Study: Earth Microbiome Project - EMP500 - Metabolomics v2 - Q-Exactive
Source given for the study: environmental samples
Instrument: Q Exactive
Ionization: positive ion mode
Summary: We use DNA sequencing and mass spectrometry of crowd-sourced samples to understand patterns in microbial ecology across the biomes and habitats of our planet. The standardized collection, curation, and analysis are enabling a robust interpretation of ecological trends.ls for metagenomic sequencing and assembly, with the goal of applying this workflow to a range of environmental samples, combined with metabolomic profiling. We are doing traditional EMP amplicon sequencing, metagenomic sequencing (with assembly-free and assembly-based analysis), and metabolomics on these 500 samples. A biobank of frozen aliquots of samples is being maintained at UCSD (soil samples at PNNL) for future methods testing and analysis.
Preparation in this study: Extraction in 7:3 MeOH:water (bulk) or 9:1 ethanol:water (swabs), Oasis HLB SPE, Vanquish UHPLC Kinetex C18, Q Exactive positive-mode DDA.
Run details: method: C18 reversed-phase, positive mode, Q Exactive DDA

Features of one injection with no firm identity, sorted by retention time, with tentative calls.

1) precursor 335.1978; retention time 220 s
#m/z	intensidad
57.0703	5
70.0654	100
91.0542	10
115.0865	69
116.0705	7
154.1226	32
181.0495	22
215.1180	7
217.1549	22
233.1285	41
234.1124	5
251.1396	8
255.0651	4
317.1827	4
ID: By mass alone: 154.1226 C9H16NO+, 116.0705 C5H10NO2+, 115.0865 C5H11N2O+, 91.0542 C7H7+, 70.0654 C4H8N+. Often a marker: 70.0654 (proline immonium); isomers are possible.

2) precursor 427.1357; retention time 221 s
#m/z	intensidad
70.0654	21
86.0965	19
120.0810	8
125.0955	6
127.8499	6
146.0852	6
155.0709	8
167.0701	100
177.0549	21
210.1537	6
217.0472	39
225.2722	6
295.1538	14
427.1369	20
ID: By mass alone: 120.0810 C8H10N+, 86.0965 C5H12N+, 70.0654 C4H8N+. Often a marker: 86.0965 (leucine or isoleucine immonium), 70.0654 (proline immonium); isomers are possible.

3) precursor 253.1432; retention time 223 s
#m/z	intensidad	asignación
67.0546	7	C5H7+ (loss of C9H14O4)
81.0699	9	C6H9+ (loss of C8H12O4)
85.0285	100	C4H5O2+ (loss of C10H16O2)
93.0699	5	C7H9+ (loss of C7H12O4)
123.1167	20	C9H15+ (loss of C5H6O4)
133.1008	6	C10H13+ (loss of C4H8O4)
151.1117	4	C10H15O+ (loss of C4H6O3)
165.0700	3
193.0645	4
193.1227	3
221.0598	10
225.0913	3
253.1414	12	C14H21O4+ precursor
ID: Ion C14H21O4+, likely [M+H]+ of C14H20O4; structure open. Confidence 0.82.
Candidates for C14H20O4 [M+H]+, with the chance of each: CC1C2CC(C(=O)OC3COC(=O)C3)C(C2)C1C, p=12% | CC(=O)CC(=O)OC(=O)C1C(C=C(C)C)C1(C)C, p=5% | CC1C2CC(C(=O)OC3CCOC3=O)C(C2)C1C, p=4% | something else, p=79%

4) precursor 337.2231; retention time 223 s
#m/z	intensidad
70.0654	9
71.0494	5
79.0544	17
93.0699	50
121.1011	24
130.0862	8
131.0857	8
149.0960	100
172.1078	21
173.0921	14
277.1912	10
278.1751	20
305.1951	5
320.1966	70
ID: Neutral losses: NH3 to 320.1966. Ranked ion formulas (unconfirmed): C17H29N4O3+, score 0.85. Top candidate: [M+H]+ of C17H28N4O3. If C17H29N4O3+: peaks explained: 320.1966 C17H26N3O3+, 278.1751 C16H24NO3+, 277.1912 C16H25N2O2+, 173.0921 C7H13N2O3+, 172.1078 C7H14N3O2+, 149.0960 C10H13O+, 131.0857 C10H11+, 130.0862 C6H12NO2+, 121.1011 C9H13+, 93.0699 C7H9+, 79.0544 C6H7+, 71.0494 C4H7O+, 70.0654 C4H8N+.

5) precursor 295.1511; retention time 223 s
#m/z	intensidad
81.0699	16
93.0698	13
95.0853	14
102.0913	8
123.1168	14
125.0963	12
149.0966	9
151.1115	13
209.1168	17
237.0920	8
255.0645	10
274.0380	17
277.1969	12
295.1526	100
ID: By mass alone: 151.1115 C10H15O+, 125.0963 C8H13O+, 123.1168 C9H15+, 102.0913 C5H12NO+, 95.0853 C7H11+, 93.0698 C7H9+, 81.0699 C6H9+.

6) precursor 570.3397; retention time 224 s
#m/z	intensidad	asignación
60.0812	4	C3H10N+
86.0965	16	C5H12N+
104.1069	67	C5H14NO+
124.9996	6	C2H6O4P+
184.0732	100	C5H15NO4P+
452.2379	3
552.3250	3
570.3396	3	C26H53NO10P+ precursor
ID: A weak lead: LPC 18:1;O3, C26H52NO10P, [M+H]+. Confidence 0.95.

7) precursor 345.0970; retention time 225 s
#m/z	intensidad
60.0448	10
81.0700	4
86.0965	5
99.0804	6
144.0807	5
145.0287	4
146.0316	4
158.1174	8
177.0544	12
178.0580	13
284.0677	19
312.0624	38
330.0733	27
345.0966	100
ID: By mass alone: 158.1174 C8H16NO2+, 144.0807 C10H10N+, 99.0804 C6H11O+, 86.0965 C5H12N+, 81.0700 C6H9+, 60.0448 C2H6NO+.

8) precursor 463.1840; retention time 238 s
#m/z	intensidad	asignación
59.0496	7	C3H7O+
70.0654	19	C4H8N+
75.0443	9	C3H7O2+
79.0544	7	C6H7+
81.0700	13	C6H9+
93.0699	14	C7H9+
107.0491	5	C7H7O+
121.1011	7	C9H13+
149.0961	18	C10H13O+
165.0912	7	C10H13O2+
234.1490	5	C14H20NO2+
245.1642	5	C15H21N2O+
263.1755	8	C15H23N2O2+
463.1834	100	C24H28N2NaO6+ precursor
ID: Likely Diferuloyl putrescine, COc1cc(C=CC(=O)NCCCCNC(=O)C=Cc2ccc(O)c(OC)c2)ccc1O (C24H28N2O6, [M+Na]+). Another ion of the same compound would help confirm this. Confidence 0.89.

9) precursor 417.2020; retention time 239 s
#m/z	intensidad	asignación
70.0654	51	C4H8N+
91.0542	72	C7H7+
119.0855	72	C9H11+
131.0490	12	C9H7O+
137.0960	14	C9H13O+
163.0756	13	C10H11O2+
165.0909	18	C10H13O2+
167.0702	100	C9H11O3+
173.0596	21	C11H9O2+
181.0494	60	C9H9O4+
190.0862	29	C11H12NO2+
191.0701	60	C11H11O3+
253.1187	14	C12H17N2O4+ (loss of C10H12O2)
279.1706	17	C15H23N2O3+ (loss of C7H6O3)
ID: Ion formula probably C22H29N2O6+. Confidence 0.52.

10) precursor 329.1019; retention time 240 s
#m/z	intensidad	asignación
88.0757	8
100.1120	3
116.1071	3
130.1226	5
142.1226	4
179.0341	2
184.1328	5
202.1444	2
271.0589	2
285.0766	2
299.0548	52	C16H11O6+ (loss of C2H6)
314.0782	13	C17H14O6+•
329.1017	100	C18H17O6+ precursor
ID: Ion formula probably C18H17O6+. Confidence 0.54.
Candidates for C18H16O6 [M+H]+, with the chance of each: 2-(3-hydroxy-4-methoxyphenyl)-7,8-dimethoxychromen-4-one, COc1ccc(-c2cc(=O)c3ccc(OC)c(OC)c3o2)cc1O, p=6% | COc1ccc(-c2cc(=O)c3c(OC)c(O)c(OC)cc3o2)cc1, p=4% | something else, p=90%

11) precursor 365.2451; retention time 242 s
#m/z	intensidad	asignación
67.0545	18	C5H7+
70.0654	100	C4H8N+
81.0700	45	C6H9+
83.0493	30	C5H7O+
113.0711	7	C5H9N2O+
115.0865	32	C5H11N2O+
123.1168	57	C9H15+
152.1069	66	C9H14NO+
159.0763	32	C6H11N2O3+
215.1391	58	C10H19N2O3+ (loss of C10H14O)
247.1804	16	C15H23N2O+ (loss of C5H10O3)
265.1909	38	C15H25N2O2+ (loss of C5H8O2)
309.1808	24	C16H25N2O4+ (loss of C4H8)
347.1837	8
ID: Ion formula probably C20H33N2O4+. Confidence 0.74.

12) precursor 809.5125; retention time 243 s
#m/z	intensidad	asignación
70.0654	100	C4H8N+
86.0965	81	C5H12N+
143.1180	24	C7H15N2O+
157.0972	18	C7H13N2O2+
171.1131	19	C8H15N2O2+
183.1491	68	C10H19N2O+
185.0913	20	C8H13N2O3+
211.1440	60	C11H19N2O2+
229.1548	91	C11H21N2O3+
280.1661	19	C14H22N3O3+
298.1758	75	C14H24N3O4+
316.1857	35	C14H26N3O5+
526.3232	36	C25H44N5O7+
581.3634	16
ID: [M+H]+ of C39H68N8O10; a weak lead is CCC(C)C(NC(=O)C(N)CO)C(=O)NC(C(=O)N1CCCC1C(=O)NCC(=O)NC(CC(C)C)C(=O)N1CCCC1C(=O)NC(CC(C)C)C(=O)O)C(C)CC or something close to it. Confidence 0.51.

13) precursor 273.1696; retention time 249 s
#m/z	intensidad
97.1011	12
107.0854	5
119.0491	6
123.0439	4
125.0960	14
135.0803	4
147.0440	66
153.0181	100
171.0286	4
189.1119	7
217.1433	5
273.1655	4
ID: Ion formula probably C14H25O5+. A better scan would help confirm this.

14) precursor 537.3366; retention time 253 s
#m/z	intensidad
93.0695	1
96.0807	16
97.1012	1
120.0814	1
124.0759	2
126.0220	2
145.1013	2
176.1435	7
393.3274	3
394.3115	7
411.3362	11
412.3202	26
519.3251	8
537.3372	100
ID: Neutral losses: H2O to 519.3251. By mass alone: 145.1013 C11H13+, 124.0759 C7H10NO+, 96.0807 C6H10N+. Ranked ion formulas (unconfirmed): C29H49N2O5S+, score 0.29.

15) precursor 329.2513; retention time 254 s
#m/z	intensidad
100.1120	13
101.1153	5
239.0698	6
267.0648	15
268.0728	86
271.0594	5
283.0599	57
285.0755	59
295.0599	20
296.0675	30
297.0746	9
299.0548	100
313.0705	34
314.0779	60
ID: The ion is C18H34NO4+. What was isolated is the M+1 isotope of that ion.

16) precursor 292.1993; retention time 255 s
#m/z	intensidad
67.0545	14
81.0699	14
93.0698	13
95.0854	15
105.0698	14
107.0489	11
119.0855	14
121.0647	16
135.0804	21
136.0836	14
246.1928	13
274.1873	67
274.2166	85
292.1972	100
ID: Ion formula probably C18H27O3+. What was isolated is the M+1 isotope of that ion.

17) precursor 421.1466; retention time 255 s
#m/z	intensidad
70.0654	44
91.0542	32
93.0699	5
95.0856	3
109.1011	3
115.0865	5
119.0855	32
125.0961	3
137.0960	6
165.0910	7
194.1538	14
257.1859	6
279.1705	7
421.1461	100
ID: By mass alone: 165.0910 C10H13O2+, 137.0960 C9H13O+, 125.0961 C8H13O+, 119.0855 C9H11+, 115.0865 C5H11N2O+, 109.1011 C8H13+, 95.0856 C7H11+, 93.0699 C7H9+, 91.0542 C7H7+, 70.0654 C4H8N+. Often a marker: 91.0542 (benzyl or tropylium), 70.0654 (proline immonium); isomers are possible. Ranked ion formulas (unconfirmed): C17H21N6O7+, score 0.18; C17H29N2O6S2+, score 0.13.

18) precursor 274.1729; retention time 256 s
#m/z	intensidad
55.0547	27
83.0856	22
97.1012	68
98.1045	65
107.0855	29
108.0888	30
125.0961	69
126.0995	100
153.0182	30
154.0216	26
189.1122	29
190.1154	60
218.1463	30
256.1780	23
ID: Ion formula probably C14H25O5+. What was isolated is the M+1 isotope of that ion.

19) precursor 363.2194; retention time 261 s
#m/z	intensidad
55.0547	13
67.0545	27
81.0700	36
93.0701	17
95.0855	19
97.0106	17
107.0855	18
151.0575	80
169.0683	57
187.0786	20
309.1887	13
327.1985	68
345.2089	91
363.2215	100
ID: Neutral losses: H2O to 345.2089, 2 H2O to 327.1985, 3 H2O to 309.1887. By mass alone: 107.0855 C8H11+, 95.0855 C7H11+, 93.0701 C7H9+, 81.0700 C6H9+, 67.0545 C5H7+. Ranked ion formulas (unconfirmed): C18H35O5S+, score 0.36.

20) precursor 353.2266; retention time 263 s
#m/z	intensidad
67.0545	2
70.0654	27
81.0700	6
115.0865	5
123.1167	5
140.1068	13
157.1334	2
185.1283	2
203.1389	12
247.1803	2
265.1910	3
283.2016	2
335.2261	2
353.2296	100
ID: By mass alone: 157.1334 C8H17N2O+, 140.1068 C8H14NO+, 123.1167 C9H15+, 115.0865 C5H11N2O+, 81.0700 C6H9+, 70.0654 C4H8N+, 67.0545 C5H7+. Often a marker: 70.0654 (proline immonium); isomers are possible.

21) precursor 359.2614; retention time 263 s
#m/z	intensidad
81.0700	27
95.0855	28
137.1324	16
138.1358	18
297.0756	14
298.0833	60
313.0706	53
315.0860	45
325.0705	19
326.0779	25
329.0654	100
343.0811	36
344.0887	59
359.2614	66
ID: By mass alone: 137.1324 C10H17+, 95.0855 C7H11+, 81.0700 C6H9+.

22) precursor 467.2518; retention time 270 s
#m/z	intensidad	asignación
70.0654	2	C4H8N+
99.0441	2	C5H7O2+
121.0647	13	C8H9O+
122.0681	6
123.0416	2	C5H8NaO2+
180.1017	7	C10H14NO2+
181.1055	4
257.1624	21	C14H22N2NaO+
258.1462	7	C14H21NNaO2+
273.1580	2	C14H22N2NaO2+ (loss of C11H14O3)
303.1676	1	C15H24N2NaO3+ (loss of C10H12O2)
352.2128	1	C19H30NO5+ (loss of C6H6NNa)
353.2137	4
467.2521	100	C25H36N2NaO5+ precursor
ID: Ion formula probably C25H36N2NaO5+. Confidence 0.52.

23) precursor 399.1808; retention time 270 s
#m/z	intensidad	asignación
81.0700	20	C6H9+
95.0854	24	C7H11+
107.0855	15	C8H11+
109.1013	20	C8H13+
125.0962	17	C8H13O+
131.0854	16	C10H11+
195.0990	100	C9H16NaO3+
235.1302	16	C12H20NaO3+ (loss of C6H12O3S)
301.2141	54	C18H30NaO2+ (loss of H2O4S)
317.2075	22
319.2248	26	C18H32NaO3+ (loss of SO3)
335.2180	17
381.3187	22
399.1776	27	C18H32NaO6S+ precursor
ID: Ion C18H32NaO6S+, likely [M+Na]+ of C18H32O6S; structure open. Confidence 0.89.

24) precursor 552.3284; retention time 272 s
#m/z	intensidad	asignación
60.0812	5	C3H10N+
86.0965	18	C5H12N+
104.1069	83	C5H14NO+
124.9997	7	C2H6O4P+
184.0733	100	C5H15NO4P+
534.3182	4
552.3261	6	C26H51NO9P+ precursor
ID: A weak lead: LPC 18:2;O2, C26H50NO9P, [M+H]+. Confidence 0.91.

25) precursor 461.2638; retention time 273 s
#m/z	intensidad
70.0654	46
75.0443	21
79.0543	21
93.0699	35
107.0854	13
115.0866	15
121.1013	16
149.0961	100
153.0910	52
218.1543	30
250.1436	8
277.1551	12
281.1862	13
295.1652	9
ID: Ranked ion formulas (unconfirmed): C25H37N2O6+, score 0.60. Top candidate: [M+H]+ of C25H36N2O6. If C25H37N2O6+: assigned ions: 295.1652 C15H23N2O4+, 281.1862 C15H25N2O3+, 277.1551 C15H21N2O3+, 250.1436 C14H20NO3+, 218.1543 C14H20NO+, 153.0910 C9H13O2+, 149.0961 C10H13O+, 121.1013 C9H13+, 115.0866 C5H11N2O+, 107.0854 C8H11+, 93.0699 C7H9+, 79.0543 C6H7+, 75.0443 C3H7O2+, 70.0654 C4H8N+.

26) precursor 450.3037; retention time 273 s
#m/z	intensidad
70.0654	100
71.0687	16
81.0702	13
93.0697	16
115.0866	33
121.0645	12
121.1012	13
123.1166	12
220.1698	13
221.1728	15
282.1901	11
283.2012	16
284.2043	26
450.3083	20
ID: By mass alone: 123.1166 C9H15+, 121.1012 C9H13+, 121.0645 C8H9O+, 115.0866 C5H11N2O+, 93.0697 C7H9+, 81.0702 C6H9+, 70.0654 C4H8N+. Often a marker: 70.0654 (proline immonium); isomers are possible. Ranked ion formulas (unconfirmed): C18H40N7O6+, score 0.39.

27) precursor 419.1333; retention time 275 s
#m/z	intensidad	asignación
371.0761	11	C19H15O8+ (loss of C2H8O)
389.0866	96	C19H17O9+ (loss of C2H6)
403.1017	5	C20H19O9+ (loss of CH4)
404.1101	28	C20H20O9+•
419.1336	100	C21H23O9+ precursor
ID: [M+H]+ of C21H22O9; a weak lead is 7-Hydroxy-3,3',4',5,6,8-hexamethoxyflavone, COc1ccc(-c2oc3c(OC)c(O)c(OC)c(OC)c3c(=O)c2OC)cc1OC or something close to it. Confidence 0.52.
Candidates for C21H22O9 [M+H]+, with the chance of each: COc1ccc(-c2oc3c(OC)c(OC)c(OC)c(O)c3c(=O)c2OC)cc1OC, p=30% | Natsudaidain, COc1ccc(-c2oc3c(OC)c(OC)c(OC)c(OC)c3c(=O)c2O)cc1OC, p=7% | 7-Hydroxy-3,3',4',5,6,8-hexamethoxyflavone, COc1ccc(-c2oc3c(OC)c(O)c(OC)c(OC)c3c(=O)c2OC)cc1OC, p=5% | Gardenin A, COc1cc(-c2cc(=O)c3c(O)c(OC)c(OC)c(OC)c3o2)cc(OC)c1OC, p=3% | something else, p=55%

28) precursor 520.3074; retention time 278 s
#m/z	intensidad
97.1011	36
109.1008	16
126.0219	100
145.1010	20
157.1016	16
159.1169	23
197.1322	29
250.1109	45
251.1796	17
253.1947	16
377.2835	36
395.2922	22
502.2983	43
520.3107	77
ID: By mass alone: 159.1169 C12H15+, 157.1016 C12H13+, 145.1010 C11H13+, 109.1008 C8H13+, 97.1011 C7H13+. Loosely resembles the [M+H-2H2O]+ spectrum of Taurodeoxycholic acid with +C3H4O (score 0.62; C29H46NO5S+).

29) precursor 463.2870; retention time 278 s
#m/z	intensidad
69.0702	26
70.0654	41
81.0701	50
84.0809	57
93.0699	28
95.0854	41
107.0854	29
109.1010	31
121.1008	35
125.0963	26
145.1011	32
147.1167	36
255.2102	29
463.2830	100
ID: By mass alone: 147.1167 C11H15+, 145.1011 C11H13+, 125.0963 C8H13O+, 121.1008 C9H13+, 109.1010 C8H13+, 107.0854 C8H11+, 95.0854 C7H11+, 93.0699 C7H9+, 84.0809 C5H10N+, 81.0701 C6H9+, 70.0654 C4H8N+, 69.0702 C5H9+. Often a marker: 84.0809 (lysine or pipecolate immonium), 70.0654 (proline immonium); isomers are possible.
